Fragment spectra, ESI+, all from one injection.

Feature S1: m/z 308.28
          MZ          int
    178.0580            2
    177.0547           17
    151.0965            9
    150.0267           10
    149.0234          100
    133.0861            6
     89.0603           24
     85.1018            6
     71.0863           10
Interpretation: Low-mass fragments fit 89.0603 C4H9O2+, 85.1018 C6H13+, 71.0863 C5H11+. No confident formula. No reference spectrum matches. RT = 29.3 min

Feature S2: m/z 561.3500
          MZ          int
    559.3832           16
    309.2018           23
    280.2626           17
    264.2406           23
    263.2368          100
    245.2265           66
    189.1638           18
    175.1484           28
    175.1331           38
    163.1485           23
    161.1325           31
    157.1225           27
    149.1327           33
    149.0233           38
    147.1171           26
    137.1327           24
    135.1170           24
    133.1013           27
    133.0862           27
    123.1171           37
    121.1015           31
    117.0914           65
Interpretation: Low-mass fragments fit 163.1485 C12H19+, 149.1327 C11H17+, 147.1171 C11H15+, 137.1327 C10H17+, 135.1170 C10H15+, 123.1171 C9H15+, 121.1015 C9H13+, 117.0914 C6H13O2+. No confident formula. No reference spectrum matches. RT = 29.3 min

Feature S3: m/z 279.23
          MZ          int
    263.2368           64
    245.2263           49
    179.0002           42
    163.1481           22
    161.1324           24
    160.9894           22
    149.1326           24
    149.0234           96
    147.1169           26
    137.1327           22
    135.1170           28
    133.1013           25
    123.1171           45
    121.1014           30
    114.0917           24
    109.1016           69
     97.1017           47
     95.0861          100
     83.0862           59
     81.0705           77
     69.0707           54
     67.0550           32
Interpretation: Low-mass fragments fit 149.1326 C11H17+, 147.1169 C11H15+, 135.1170 C10H15+, 97.1017 C7H13+, 83.0862 C6H11+, 69.0707 C5H9+, 67.0550 C5H7+. No confident formula. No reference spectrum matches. RT = 29.3 min

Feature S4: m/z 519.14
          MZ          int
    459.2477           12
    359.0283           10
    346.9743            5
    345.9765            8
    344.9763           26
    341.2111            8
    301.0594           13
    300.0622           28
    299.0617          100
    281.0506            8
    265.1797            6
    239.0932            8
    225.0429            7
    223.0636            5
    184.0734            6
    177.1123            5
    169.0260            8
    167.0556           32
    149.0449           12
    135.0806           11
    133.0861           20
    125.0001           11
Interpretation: Likely siloxane background ion. (p = 0.95). RT = 29.3 min

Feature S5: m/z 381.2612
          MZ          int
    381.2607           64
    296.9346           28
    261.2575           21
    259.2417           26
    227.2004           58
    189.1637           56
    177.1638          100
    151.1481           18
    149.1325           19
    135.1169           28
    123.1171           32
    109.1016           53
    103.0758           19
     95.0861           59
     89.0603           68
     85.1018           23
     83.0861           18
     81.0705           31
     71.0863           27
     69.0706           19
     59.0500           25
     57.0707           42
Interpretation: Low-mass fragments fit 135.1169 C10H15+, 123.1171 C9H15+, 109.1016 C8H13+, 103.0758 C5H11O2+, 95.0861 C7H11+, 89.0603 C4H9O2+, 85.1018 C6H13+, 83.0861 C6H11+, 81.0705 C6H9+, 71.0863 C5H11+, 69.0706 C5H9+, 59.0500 C3H7O+, 57.0707 C4H9+. No confident formula. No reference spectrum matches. RT = 29.3 min

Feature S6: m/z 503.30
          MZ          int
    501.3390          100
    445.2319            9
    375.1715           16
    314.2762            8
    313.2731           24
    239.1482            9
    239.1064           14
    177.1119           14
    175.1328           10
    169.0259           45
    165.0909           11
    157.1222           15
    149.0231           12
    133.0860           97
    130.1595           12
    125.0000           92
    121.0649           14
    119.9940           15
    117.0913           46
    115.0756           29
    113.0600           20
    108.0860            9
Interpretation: Low-mass fragments fit 130.1595 C8H20N+, 121.0649 C8H9O+, 117.0913 C6H13O2+, 115.0756 C6H11O2+, 113.0600 C6H9O2+. No confident formula. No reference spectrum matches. RT = 29.3 min

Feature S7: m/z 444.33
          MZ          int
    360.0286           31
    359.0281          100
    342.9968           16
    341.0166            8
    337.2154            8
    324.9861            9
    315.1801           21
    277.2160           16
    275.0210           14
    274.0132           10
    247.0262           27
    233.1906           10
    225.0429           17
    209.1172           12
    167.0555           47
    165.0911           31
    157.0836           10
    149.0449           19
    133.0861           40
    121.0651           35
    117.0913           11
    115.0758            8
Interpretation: Low-mass fragments fit 121.0651 C8H9O+, 117.0913 C6H13O2+, 115.0758 C6H11O2+. No confident formula. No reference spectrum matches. RT = 29.3 min

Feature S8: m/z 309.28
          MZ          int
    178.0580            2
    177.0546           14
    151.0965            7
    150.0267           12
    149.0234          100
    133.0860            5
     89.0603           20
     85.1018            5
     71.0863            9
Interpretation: Low-mass fragments fit 89.0603 C4H9O2+, 71.0863 C5H11+. No confident formula. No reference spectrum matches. RT = 29.3 min

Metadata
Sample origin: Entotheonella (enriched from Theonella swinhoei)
Acquired on: Q Exactive
Preparation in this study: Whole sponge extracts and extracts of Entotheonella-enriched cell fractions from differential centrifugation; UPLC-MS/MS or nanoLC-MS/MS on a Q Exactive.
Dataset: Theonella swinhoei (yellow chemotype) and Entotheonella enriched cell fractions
